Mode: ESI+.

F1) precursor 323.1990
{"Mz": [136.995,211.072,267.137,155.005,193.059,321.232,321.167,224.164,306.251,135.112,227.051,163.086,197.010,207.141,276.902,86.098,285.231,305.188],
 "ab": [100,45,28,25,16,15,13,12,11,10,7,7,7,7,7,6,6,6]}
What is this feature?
Ion formula probably C15H32O5P+. This scan alone may not settle the call. It comes off at 264 s.

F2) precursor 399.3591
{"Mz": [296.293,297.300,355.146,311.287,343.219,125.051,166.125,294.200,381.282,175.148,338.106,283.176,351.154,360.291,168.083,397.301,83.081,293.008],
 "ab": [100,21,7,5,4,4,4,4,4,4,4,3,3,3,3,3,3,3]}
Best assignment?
Ion formula probably C23H47N2O3+. It comes off at 264 s.
Peak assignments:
- 296.293 C19H38NO+
Ranked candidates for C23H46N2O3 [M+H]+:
- pendecamaine, CCCCCCCCCCCCCCCC(=O)NCCC[N+](C)(C)CC(=O)[O-], p=0.47
- not listed, p=0.53

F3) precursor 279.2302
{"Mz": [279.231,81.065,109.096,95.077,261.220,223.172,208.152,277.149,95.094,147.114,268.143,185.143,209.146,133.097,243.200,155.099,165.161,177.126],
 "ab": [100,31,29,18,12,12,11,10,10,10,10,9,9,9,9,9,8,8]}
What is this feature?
Ion formula C18H31O2+; adduct and structure open. This scan alone may not settle the call. It comes off at 265 s.

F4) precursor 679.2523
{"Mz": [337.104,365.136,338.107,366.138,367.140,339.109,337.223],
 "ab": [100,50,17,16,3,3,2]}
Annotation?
Tentative formulas, best first: C40H39O10+, score 0.21. It comes off at 269 s.

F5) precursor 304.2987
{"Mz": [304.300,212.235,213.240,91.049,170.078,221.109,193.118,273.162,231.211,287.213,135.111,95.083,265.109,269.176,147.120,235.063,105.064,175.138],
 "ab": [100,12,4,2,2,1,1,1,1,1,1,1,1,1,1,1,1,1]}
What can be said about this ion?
Ion formula probably C21H38N+. Likely class: Benzene and substituted derivatives. It comes off at 270 s.
Peak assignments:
- 212.235 C14H30N+
- 231.211 C17H27+
- 304.300 precursor

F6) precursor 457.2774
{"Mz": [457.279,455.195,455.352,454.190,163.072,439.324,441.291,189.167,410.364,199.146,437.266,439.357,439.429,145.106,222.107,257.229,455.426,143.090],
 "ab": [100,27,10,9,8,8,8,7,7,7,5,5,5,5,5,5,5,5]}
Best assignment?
Ion formula C22H42NaO8+; adduct and structure open. This ion alone may not settle the call. It comes off at 271 s.

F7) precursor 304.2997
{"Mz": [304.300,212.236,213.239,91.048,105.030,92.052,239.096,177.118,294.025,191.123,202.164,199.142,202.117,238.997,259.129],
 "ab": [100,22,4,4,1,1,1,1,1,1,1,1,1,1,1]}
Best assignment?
Ion formula C21H38N+; adduct and structure open. Likely class: Benzene and substituted derivatives. This scan alone may not settle the call. It comes off at 272 s.
Peak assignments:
- 212.236 C14H30N+
- 304.300 precursor

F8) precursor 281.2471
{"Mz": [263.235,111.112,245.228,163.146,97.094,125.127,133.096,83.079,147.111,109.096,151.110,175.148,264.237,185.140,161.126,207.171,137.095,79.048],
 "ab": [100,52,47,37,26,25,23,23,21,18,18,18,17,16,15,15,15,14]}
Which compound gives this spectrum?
Ion formula C18H33O2+; adduct and structure open. Some main peaks are unassigned, so the spectrum may be mixed. It comes off at 272 s.

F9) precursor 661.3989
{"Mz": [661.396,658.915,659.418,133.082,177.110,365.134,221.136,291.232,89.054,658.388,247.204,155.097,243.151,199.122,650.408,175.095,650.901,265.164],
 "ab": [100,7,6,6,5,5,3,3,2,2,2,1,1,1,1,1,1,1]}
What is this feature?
Ion formula probably C30H61O15+. It comes off at 277 s.

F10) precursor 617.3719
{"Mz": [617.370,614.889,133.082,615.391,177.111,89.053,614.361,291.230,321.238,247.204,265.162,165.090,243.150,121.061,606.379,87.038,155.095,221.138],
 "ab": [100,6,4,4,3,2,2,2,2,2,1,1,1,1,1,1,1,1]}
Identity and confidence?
Ion formula probably C28H57O14+. This scan alone may not settle the call. It comes off at 278 s.

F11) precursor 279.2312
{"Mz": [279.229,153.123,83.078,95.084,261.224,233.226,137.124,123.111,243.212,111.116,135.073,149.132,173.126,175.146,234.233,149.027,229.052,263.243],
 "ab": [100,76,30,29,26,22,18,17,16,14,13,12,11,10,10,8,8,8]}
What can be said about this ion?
Ion formula probably C18H31O2+. It comes off at 284 s.

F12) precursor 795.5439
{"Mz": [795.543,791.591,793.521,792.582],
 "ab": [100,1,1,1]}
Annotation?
Ion formula probably C39H80NaO14+. This ion alone may not settle the call. It comes off at 286 s.

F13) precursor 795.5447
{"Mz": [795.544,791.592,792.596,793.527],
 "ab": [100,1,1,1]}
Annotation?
Ion formula probably C39H80NaO14+. This ion alone may not settle the call. It comes off at 287 s.

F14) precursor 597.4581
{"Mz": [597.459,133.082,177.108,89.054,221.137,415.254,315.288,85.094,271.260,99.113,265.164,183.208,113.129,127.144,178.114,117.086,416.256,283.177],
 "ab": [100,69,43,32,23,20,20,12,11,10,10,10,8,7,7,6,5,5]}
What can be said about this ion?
C31H65O10+; most likely C31H64O10 as [M+H]+. No structure assigned. It comes off at 291 s.

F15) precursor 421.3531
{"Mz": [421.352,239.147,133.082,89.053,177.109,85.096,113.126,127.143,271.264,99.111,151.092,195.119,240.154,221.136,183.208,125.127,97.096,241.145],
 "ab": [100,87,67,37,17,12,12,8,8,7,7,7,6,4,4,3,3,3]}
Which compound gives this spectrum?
Ion formula C23H49O6+; adduct and structure open. This scan alone may not settle the call. It comes off at 293 s.

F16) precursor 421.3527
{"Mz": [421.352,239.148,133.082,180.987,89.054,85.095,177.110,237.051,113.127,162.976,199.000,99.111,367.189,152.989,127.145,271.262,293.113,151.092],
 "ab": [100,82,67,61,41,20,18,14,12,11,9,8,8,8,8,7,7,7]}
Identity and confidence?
C23H49O6+; most likely C23H48O6 as [M+H]+. No structure assigned. Some main peaks are unassigned, so the spectrum may be mixed. It comes off at 294 s.

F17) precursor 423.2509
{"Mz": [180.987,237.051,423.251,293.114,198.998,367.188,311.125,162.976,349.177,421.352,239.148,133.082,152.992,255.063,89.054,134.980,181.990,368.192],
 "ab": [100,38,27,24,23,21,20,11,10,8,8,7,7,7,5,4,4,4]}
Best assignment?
[M+H]+ of C20H39O7P, probably dibutyl 2-dibutoxyphosphorylbutanedioate, CCCCOC(=O)CC(C(=O)OCCCC)P(=O)(OCCCC)OCCCC. It comes off at 295 s.
Peak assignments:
- 180.987 C4H6O6P+
- 198.998 C4H8O7P+
- 237.051 C8H14O6P+
- 255.063 C8H16O7P+
- 293.114 C12H22O6P+
- 311.125 C12H24O7P+
- 349.177 C16H30O6P+
- 367.188 C16H32O7P+
- 423.251 precursor
Ranked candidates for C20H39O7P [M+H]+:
- dibutyl 2-dibutoxyphosphorylbutanedioate, CCCCOC(=O)CC(C(=O)OCCCC)P(=O)(OCCCC)OCCCC, p=0.76
- not listed, p=0.24

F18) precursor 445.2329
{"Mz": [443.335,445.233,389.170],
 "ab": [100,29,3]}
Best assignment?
Ion formula C20H39NaO7P+; adduct and structure open. This ion alone may not settle the call. Some main peaks are unassigned, so the spectrum may be mixed. It comes off at 295 s.

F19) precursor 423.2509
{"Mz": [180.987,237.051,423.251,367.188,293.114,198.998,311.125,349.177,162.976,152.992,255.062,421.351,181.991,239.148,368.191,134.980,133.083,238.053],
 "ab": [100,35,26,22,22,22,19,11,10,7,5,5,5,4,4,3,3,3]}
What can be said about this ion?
[M+H]+ of C20H39O7P, probably dibutyl 2-dibutoxyphosphorylbutanedioate, CCCCOC(=O)CC(C(=O)OCCCC)P(=O)(OCCCC)OCCCC. It comes off at 296 s.
Peak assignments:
- 180.987 C4H6O6P+
- 198.998 C4H8O7P+
- 237.051 C8H14O6P+
- 255.062 C8H16O7P+
- 293.114 C12H22O6P+
- 311.125 C12H24O7P+
- 349.177 C16H30O6P+
- 367.188 C16H32O7P+
- 423.251 precursor
Ranked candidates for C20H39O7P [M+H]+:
- dibutyl 2-dibutoxyphosphorylbutanedioate, CCCCOC(=O)CC(C(=O)OCCCC)P(=O)(OCCCC)OCCCC, p=0.76
- not listed, p=0.24

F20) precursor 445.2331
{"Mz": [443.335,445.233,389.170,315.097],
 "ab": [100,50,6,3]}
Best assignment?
Ion formula C20H39NaO7P+; adduct and structure open. This ion alone may not settle the call. Some main peaks are unassigned, so the spectrum may be mixed. It comes off at 296 s.

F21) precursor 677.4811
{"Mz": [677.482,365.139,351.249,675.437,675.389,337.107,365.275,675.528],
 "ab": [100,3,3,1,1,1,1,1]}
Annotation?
C34H70NaO11+; most likely C34H70O11 as [M+Na]+. No structure assigned. Likely class: Organooxygen compounds. This ion alone may not settle the call. It comes off at 297 s.

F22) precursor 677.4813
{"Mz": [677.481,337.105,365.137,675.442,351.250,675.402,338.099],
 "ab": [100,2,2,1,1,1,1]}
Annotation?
Ion formula C34H70NaO11+; adduct and structure open. This ion alone may not settle the call. It comes off at 298 s.

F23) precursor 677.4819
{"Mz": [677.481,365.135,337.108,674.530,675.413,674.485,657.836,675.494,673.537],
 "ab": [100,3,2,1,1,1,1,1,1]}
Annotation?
Ion formula C34H70NaO11+; adduct and structure open. This ion alone may not settle the call. It comes off at 299 s.

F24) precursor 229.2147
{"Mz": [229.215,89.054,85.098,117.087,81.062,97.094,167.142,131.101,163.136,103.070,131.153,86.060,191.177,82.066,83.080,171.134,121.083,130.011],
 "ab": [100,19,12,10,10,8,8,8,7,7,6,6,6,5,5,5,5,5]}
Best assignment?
Ion formula C14H29O2+; adduct and structure open. This scan alone may not settle the call. It comes off at 304 s.

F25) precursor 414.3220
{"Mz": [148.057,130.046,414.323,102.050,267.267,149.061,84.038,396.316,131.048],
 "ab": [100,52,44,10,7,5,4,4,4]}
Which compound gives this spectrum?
Ion formula C23H44NO5+; adduct and structure open. This scan alone may not settle the call. Some main peaks are unassigned, so the spectrum may be mixed. It comes off at 307 s.

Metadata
Organism: Homo sapiens
MS platform: maXis
Study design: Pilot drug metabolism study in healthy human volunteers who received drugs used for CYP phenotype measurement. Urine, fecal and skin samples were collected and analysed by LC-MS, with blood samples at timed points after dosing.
Material: skin
Clinical group: healthy
Dataset: DrugMetabolism
